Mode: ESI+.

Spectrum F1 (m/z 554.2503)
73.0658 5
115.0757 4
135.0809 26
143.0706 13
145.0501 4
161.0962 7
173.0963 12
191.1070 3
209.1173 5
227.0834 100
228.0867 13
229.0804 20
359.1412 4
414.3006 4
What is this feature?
Tentative composition C28H41ClNO8+. RT 12.1 min.
Annotated peaks: 359.1412 C21H24ClO3+ loss of C7H17NO5; 227.0834 C12H16ClO2+; 209.1173 C12H17O3+; 173.0963 C12H13O+; 161.0962 C11H13O+; 135.0809 C9H11O+; 73.0658 C4H9O+

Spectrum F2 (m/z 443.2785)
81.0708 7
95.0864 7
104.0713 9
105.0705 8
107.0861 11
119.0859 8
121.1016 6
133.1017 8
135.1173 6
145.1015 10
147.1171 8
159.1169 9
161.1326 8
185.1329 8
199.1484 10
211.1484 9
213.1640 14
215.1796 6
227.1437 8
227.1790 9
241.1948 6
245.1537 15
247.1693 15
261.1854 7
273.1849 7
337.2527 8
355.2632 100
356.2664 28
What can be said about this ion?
Tentative composition C27H39O5+. RT 12.0 min.
Annotated peaks: 355.2632 C24H35O2+ loss of C3H4O3; 337.2527 C24H33O+ loss of C3H6O4; 273.1849 C18H25O2+ loss of C9H14O3; 261.1854 C17H25O2+ loss of C10H14O3; 247.1693 C16H23O2+ loss of C11H16O3; 245.1537 C16H21O2+ loss of C11H18O3; 241.1948 C18H25+; 227.1790 C17H23+; 227.1437 C16H19O+; 215.1796 C16H23+; 213.1640 C16H21+; 211.1484 C16H19+; 199.1484 C15H19+; 185.1329 C14H17+; 161.1326 C12H17+; 159.1169 C12H15+; 147.1171 C11H15+; 145.1015 C11H13+; 135.1173 C10H15+; 133.1017 C10H13+; 121.1016 C9H13+; 119.0859 C9H11+; 107.0861 C8H11+; 105.0705 C8H9+; 95.0864 C7H11+; 81.0708 C6H9+

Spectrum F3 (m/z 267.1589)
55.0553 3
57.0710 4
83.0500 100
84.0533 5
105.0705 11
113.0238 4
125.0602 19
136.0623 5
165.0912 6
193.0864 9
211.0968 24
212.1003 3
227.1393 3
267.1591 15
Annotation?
C15H23O4+; most likely C15H22O4 as [M+H]+. No structure assigned. Class: Prenol lipids. RT 12.0 min.
Annotated peaks: 267.1591 precursor; 211.0968 C11H15O4+ loss of C4H8; 193.0864 C11H13O3+ loss of C4H10O; 165.0912 C10H13O2+ loss of C5H10O2; 125.0602 C7H9O2+ loss of C8H14O2; 105.0705 C8H9+ loss of C7H14O4; 83.0500 C5H7O+ loss of C10H16O3; 57.0710 C4H9+

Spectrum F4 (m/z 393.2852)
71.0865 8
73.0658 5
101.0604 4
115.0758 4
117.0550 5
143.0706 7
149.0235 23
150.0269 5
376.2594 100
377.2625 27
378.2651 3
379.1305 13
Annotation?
Tentative composition C21H37N4O3+. RT 12.1 min.
Chance of each structure for C21H33N3O3 [M+NH4]+: CC(C)(C)C(=O)Nc1cc(NC(=O)C(C)(C)C)cc(NC(=O)C(C)(C)C)c1, p=25%; other, p=75%
Annotated peaks: 376.2594 C21H34N3O3+ loss of NH3; 149.0235 C8H5O3+; 117.0550 C5H9O3+; 115.0758 C6H11O2+; 101.0604 C5H9O2+; 73.0658 C4H9O+; 71.0865 C5H11+

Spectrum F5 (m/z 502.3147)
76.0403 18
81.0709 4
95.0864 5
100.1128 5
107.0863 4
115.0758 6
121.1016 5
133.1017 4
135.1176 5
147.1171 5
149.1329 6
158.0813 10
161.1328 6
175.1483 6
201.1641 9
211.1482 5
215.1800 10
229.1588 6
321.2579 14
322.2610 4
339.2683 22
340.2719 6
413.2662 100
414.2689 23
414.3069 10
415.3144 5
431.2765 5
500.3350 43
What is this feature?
Tentative composition C29H44NO6+. The call may need more than this one scan. RT 12.1 min.

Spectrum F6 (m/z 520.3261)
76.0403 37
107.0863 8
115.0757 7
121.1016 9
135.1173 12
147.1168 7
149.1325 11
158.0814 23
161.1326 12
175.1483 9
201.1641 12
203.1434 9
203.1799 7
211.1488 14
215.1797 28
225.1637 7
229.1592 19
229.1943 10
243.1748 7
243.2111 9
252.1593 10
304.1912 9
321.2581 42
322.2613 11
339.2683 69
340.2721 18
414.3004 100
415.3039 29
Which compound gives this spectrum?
C29H46NO7+; most likely C29H45NO7 as [M+H]+. No structure assigned. RT 12.1 min.
Chance of each structure for C29H45NO7 [M+H]+: CC(=O)C(=O)OC1CCC2(C)C(CCC3C2CC(O)C2(C)C(C(C)CCC(=O)NCC(=O)O)CCC32)C1 (in silico), p=10%; other, p=90%
Annotated peaks: 414.3004 C26H40NO3+ loss of C3H6O4; 339.2683 C24H35O+ loss of C5H11NO6; 321.2581 C24H33+ loss of C5H13NO7; 304.1912 C18H26NO3+; 252.1593 C14H22NO3+; 243.2111 C18H27+; 243.1748 C17H23O+; 229.1592 C16H21O+; 225.1637 C17H21+; 215.1797 C16H23+; 211.1488 C16H19+; 203.1799 C15H23+; 203.1434 C14H19O+; 201.1641 C15H21+; 175.1483 C13H19+; 161.1326 C12H17+; 158.0814 C7H12NO3+; 149.1325 C11H17+; 147.1168 C11H15+; 135.1173 C10H15+; 121.1016 C9H13+; 115.0757 C6H11O2+; 107.0863 C8H11+; 76.0403 C2H6NO2+

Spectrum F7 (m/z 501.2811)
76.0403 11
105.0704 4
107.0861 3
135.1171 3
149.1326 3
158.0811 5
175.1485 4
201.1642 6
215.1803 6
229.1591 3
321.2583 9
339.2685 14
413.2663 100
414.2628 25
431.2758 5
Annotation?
C27H42NaO7+; most likely C27H42O7 as [M+Na]+. No structure assigned. Class: Steroids and steroid derivatives. RT 12.1 min.
Chance of each structure for C27H42O7 [M+Na]+: CC(=O)C(=O)OC1CCC2(C)C(C1)CC(O)C1C2CC(O)C2(C)C(C(C)CCC(=O)O)CCC12, p=16%; COC(=O)CCC(C)C1CCC2C3C(OC=O)CC4CC(O)CCC4(C)C3CC(OC=O)C12C, p=4%; other, p=80%
Annotated peaks: 431.2758 C24H40NaO5+ loss of C3H2O2; 414.2628 C22H38O7+•; 413.2663 C24H38NaO4+ loss of C3H4O3; 321.2583 C24H33+ loss of C3H9NaO7; 215.1803 C16H23+; 201.1642 C15H21+

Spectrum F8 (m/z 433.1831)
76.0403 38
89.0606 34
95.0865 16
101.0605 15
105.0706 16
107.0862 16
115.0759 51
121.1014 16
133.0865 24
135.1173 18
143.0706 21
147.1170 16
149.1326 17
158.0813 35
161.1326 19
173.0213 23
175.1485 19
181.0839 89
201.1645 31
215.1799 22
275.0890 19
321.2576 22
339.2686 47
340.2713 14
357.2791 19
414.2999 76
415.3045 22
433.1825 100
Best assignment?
Tentative composition C21H30NaO8+. RT 12.0 min.
Annotated peaks: 433.1825 precursor; 275.0890 C13H16NaO5+ loss of C8H14O3; 215.1799 C16H23+; 201.1645 C15H21+; 181.0839 C8H14NaO3+; 175.1485 C13H19+; 173.0213 C8H6NaO3+; 161.1326 C12H17+; 149.1326 C11H17+; 147.1170 C11H15+; 135.1173 C10H15+; 133.0865 C6H13O3+; 121.1014 C9H13+; 115.0759 C6H11O2+; 107.0862 C8H11+; 105.0706 C8H9+; 101.0605 C5H9O2+; 95.0865 C7H11+; 89.0606 C4H9O2+

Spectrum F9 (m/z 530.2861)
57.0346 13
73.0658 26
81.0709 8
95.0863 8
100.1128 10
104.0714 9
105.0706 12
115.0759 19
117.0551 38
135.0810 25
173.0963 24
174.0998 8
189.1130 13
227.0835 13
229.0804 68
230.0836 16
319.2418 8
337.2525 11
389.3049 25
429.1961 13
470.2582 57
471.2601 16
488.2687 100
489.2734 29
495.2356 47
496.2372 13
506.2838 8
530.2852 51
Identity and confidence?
Fragments with one fitting formula: 135.0810 C9H11O+, 117.0551 C5H9O3+, 115.0759 C6H11O2+, 105.0706 C8H9+, 104.0714 C4H10NO2+, 100.1128 C6H14N+, 95.0863 C7H11+, 81.0709 C6H9+. Formula: undetermined. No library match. RT 12.1 min.

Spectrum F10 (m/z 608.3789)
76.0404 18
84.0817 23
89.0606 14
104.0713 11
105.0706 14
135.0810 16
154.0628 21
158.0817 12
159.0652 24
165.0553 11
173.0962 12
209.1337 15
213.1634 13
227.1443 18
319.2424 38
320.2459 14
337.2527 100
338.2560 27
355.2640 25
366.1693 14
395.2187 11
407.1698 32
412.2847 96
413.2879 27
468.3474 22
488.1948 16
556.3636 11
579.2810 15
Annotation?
C33H54NO9+; most likely C33H53NO9 as [M+H]+. No structure assigned. RT 12.0 min.
Chance of each structure for C33H53NO9 [M+H]+: CC(CCC(=O)NCC(=O)O)C1CCC2C3C(O)CC4CC(OC(=O)CCCCCC(=O)O)CCC4(C)C3CC(O)C12C (in silico), p=12%; CC(CCC(=O)NCC(=O)O)C1CCC2C3C(O)CC4CC(O)CCC4(C)C3CC(OC(=O)CCCCCC(=O)O)C12C (in silico), p=3%; other, p=85%
Annotated peaks: 468.3474 C30H46NO3+ loss of C3H8O6; 412.2847 C26H38NO3+ loss of C7H16O6; 407.1698 C21H27O8+; 366.1693 C19H26O7+•; 355.2640 C24H35O2+; 337.2527 C24H33O+; 319.2424 C24H31+; 227.1443 C16H19O+; 213.1634 C16H21+; 209.1337 C16H17+; 173.0962 C12H13O+; 165.0553 C9H9O3+; 159.0652 C7H11O4+; 158.0817 C7H12NO3+; 154.0628 C8H10O3+•; 135.0810 C9H11O+; 105.0706 C8H9+; 104.0713 C4H10NO2+; 84.0817 C5H10N+; 76.0404 C2H6NO2+

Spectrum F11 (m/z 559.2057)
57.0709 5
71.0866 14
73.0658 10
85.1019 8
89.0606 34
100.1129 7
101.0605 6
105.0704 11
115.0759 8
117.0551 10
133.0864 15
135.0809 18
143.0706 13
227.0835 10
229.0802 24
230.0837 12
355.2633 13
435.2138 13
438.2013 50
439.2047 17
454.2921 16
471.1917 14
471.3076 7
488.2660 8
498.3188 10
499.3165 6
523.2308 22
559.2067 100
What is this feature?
Neutral losses: HCl to 523.2308. Fragments with one fitting formula: 135.0809 C9H11O+, 133.0864 C6H13O3+, 117.0551 C5H9O3+, 115.0759 C6H11O2+, 105.0704 C8H9+, 101.0605 C5H9O2+, 100.1129 C6H14N+, 89.0606 C4H9O2+, 85.1019 C6H13+, 73.0658 C4H9O+. Often a marker: 133.0864 (polyethylene glycol unit), 89.0606 (polyethylene glycol unit); isomers are possible. Formula: undetermined. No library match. RT 12.1 min.

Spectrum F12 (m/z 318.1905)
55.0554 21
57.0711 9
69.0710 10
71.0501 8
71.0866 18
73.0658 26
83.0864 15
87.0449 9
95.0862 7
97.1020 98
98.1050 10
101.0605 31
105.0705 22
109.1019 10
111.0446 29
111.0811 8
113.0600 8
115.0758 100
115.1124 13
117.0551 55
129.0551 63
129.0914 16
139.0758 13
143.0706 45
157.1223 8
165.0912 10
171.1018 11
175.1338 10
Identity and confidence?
Tentative composition C15H28NO6+. RT 12.1 min.
Annotated peaks: 175.1338 C9H19O3+ loss of C6H9NO3; 171.1018 C9H15O3+ loss of C6H13NO3; 165.0912 C10H13O2+ loss of C5H15NO4; 157.1223 C9H17O2+ loss of C6H11NO4; 139.0758 C8H11O2+ loss of C7H17NO4; 129.0914 C7H13O2+ loss of C8H15NO4; 129.0551 C6H9O3+ loss of C9H19NO3; 117.0551 C5H9O3+; 115.1124 C7H15O+; 115.0758 C6H11O2+; 113.0600 C6H9O2+; 111.0811 C7H11O+; 111.0446 C6H7O2+; 109.1019 C8H13+; 105.0705 C8H9+; 101.0605 C5H9O2+; 97.1020 C7H13+; 95.0862 C7H11+; 87.0449 C4H7O2+; 83.0864 C6H11+; 73.0658 C4H9O+; 71.0866 C5H11+; 71.0501 C4H7O+; 69.0710 C5H9+; 55.0554 C4H7+

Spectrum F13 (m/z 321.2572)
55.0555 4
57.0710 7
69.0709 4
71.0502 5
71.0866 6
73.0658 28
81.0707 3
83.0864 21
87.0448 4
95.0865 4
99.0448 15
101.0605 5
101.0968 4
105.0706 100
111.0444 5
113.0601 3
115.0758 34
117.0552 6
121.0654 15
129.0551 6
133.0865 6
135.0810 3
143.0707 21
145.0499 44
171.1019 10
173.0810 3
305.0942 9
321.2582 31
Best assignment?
Tentative composition C24H33+. This ion alone may not settle the call. Much of the strong signal is not assigned to this ion. RT 12.0 min.

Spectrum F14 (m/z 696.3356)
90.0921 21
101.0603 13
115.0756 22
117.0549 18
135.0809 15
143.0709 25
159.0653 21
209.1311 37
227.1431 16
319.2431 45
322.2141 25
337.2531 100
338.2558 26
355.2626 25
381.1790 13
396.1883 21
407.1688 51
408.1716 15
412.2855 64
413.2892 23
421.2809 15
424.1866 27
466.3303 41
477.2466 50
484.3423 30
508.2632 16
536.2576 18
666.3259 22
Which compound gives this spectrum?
C37H47N5NaO7+; most likely C37H47N5O7 as [M+Na]+. No structure assigned. Class: Carboxylic acids and derivatives. This ion alone may not settle the call. RT 12.0 min.
Annotated peaks: 666.3259 C36H45N5NaO6+ loss of CH2O; 484.3423 C29H43N5Na+; 412.2855 C26H38NO3+; 407.1688 C20H24N4NaO4+; 337.2531 C24H33O+; 319.2431 C24H31+; 227.1431 C16H19O+; 135.0809 C9H11O+; 117.0549 C5H9O3+; 115.0756 C6H11O2+; 101.0603 C5H9O2+; 90.0921 C4H12NO+

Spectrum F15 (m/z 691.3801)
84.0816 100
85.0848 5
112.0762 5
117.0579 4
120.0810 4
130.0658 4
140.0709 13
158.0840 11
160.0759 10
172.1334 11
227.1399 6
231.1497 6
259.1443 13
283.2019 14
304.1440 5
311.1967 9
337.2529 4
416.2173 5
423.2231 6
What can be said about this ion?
Tentative composition C37H51N6O7+. This ion alone may not settle the call. RT 12.1 min.
Annotated peaks: 423.2231 C20H31N4O6+; 337.2529 C24H33O+; 311.1967 C16H27N2O4+; 283.2019 C15H27N2O3+; 259.1443 C15H19N2O2+; 231.1497 C14H19N2O+; 227.1399 C11H19N2O3+; 172.1334 C9H18NO2+; 160.0759 C10H10NO+; 158.0840 C10H10N2+•; 140.0709 C7H10NO2+; 120.0810 C8H10N+; 112.0762 C6H10NO+; 84.0816 C5H10N+

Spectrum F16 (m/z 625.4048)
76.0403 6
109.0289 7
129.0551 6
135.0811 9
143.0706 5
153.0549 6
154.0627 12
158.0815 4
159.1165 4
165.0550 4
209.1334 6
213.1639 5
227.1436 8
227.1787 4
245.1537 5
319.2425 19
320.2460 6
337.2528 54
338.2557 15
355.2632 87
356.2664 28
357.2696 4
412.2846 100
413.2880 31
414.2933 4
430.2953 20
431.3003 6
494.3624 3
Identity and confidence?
C33H57N2O9+; most likely C33H53NO9 as [M+NH4]+. No structure assigned. RT 12.0 min.
Chance of each structure for C33H53NO9 [M+NH4]+: CC(CCC(=O)NCC(=O)O)C1CCC2C3C(O)CC4CC(OC(=O)CCCCCC(=O)O)CCC4(C)C3CC(O)C12C (in silico), p=21%; other, p=79%
Annotated peaks: 430.2953 C26H40NO4+ loss of C7H17NO5; 412.2846 C23H40O6+•; 355.2632 C24H35O2+; 337.2528 C24H33O+; 319.2425 C24H31+; 245.1537 C16H21O2+; 227.1436 C16H19O+; 213.1639 C16H21+; 209.1334 C16H17+; 165.0550 C9H9O3+; 158.0815 C7H12NO3+; 154.0627 C8H10O3+•; 153.0549 C8H9O3+; 135.0811 C9H11O+; 129.0551 C6H9O3+; 109.0289 C6H5O2+; 76.0403 C2H6NO2+

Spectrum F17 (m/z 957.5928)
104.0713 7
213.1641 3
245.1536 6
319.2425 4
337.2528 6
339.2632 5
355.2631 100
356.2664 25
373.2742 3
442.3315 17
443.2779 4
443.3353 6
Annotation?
C54H85O14+; most likely C27H42O7 as [2M+H]+. No structure assigned. This ion alone may not settle the call. RT 12.0 min.
Annotated peaks: 355.2631 C24H35O2+; 337.2528 C24H33O+; 245.1536 C16H21O2+

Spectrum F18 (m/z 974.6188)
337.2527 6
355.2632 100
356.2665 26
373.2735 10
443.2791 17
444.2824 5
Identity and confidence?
Tentative composition C54H88NO14+. This ion alone may not settle the call. RT 12.0 min.
Annotated peaks: 443.2791 C27H39O5+; 373.2735 C24H37O3+; 355.2632 C24H35O2+; 337.2527 C24H33O+

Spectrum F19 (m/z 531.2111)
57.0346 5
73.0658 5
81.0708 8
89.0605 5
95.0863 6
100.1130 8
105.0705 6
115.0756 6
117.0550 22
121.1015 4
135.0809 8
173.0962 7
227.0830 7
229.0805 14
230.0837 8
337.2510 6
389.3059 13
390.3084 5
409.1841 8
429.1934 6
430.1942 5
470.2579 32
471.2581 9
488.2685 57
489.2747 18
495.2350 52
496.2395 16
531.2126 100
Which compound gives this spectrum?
The ion is C27H37ClNaO7+. This ion alone may not settle the call. RT 12.1 min.

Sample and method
Organism or sample type: Fusarium fujikuroi
Acquired on: Q Exactive
This injection: material: culture extract; medium: high-nitrogen ICI medium (60 mM NH4NO3); treatment: unconditioned medium control
Data set: Fusarium
